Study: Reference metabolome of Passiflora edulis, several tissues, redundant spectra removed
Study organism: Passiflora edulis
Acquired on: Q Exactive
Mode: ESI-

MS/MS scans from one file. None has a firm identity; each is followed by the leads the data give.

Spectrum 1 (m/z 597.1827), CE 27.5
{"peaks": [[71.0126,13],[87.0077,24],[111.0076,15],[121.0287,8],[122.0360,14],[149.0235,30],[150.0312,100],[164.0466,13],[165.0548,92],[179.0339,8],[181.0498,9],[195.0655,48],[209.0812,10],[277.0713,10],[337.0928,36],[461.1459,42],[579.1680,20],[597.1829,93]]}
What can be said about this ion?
By mass alone: 150.0312 C6H4N3O2-, 122.0360 C5H4N3O-. No formula scored well. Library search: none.

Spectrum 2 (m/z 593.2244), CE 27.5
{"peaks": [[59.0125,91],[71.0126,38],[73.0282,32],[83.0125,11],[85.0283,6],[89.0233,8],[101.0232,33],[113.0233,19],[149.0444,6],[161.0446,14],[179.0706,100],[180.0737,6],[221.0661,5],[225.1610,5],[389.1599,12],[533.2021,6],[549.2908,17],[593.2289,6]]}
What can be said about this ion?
Candidate ion formulas, none certain: C30H33N4O9- (score 0.13, explains 86%). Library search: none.

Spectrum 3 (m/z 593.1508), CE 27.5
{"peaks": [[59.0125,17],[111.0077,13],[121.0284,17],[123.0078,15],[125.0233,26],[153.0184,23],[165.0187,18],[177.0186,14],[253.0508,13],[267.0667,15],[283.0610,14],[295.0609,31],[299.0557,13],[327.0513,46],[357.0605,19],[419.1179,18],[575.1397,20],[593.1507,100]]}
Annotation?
No formula scored well. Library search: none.

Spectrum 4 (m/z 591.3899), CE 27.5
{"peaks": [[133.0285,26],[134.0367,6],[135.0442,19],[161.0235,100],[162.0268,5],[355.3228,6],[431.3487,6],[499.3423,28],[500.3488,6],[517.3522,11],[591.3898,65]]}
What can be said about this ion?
The ion is C34H55O8-.

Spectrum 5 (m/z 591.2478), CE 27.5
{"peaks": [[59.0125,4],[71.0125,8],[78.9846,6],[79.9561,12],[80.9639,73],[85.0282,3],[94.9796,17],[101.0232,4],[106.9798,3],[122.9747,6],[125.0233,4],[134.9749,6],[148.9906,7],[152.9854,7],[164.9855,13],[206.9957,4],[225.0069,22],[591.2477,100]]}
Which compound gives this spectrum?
C27H43O12S-; most likely C27H44O12S as [M-H]-. No structure assigned.

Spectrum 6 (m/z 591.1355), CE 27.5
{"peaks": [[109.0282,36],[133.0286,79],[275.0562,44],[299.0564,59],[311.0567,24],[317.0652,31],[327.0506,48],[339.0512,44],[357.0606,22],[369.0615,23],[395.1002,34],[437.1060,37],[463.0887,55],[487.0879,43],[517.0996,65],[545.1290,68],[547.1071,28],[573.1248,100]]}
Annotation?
The ion is C27H27O15-.

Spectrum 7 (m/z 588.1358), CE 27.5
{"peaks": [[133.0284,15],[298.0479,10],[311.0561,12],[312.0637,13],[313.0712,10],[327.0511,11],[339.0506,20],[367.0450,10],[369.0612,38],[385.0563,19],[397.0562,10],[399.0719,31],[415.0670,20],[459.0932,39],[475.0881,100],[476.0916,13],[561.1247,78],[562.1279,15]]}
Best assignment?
Candidate ion formulas, none certain: C19H30N3O16S- (score 0.21, explains 96%). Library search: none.

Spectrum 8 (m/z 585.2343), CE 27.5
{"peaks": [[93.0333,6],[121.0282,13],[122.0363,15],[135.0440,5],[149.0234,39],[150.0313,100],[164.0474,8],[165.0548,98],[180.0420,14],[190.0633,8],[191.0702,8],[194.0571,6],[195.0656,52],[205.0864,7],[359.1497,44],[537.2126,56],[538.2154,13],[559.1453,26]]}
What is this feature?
By mass alone: 150.0313 C6H4N3O2-, 122.0363 C5H4N3O-. No formula scored well. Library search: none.
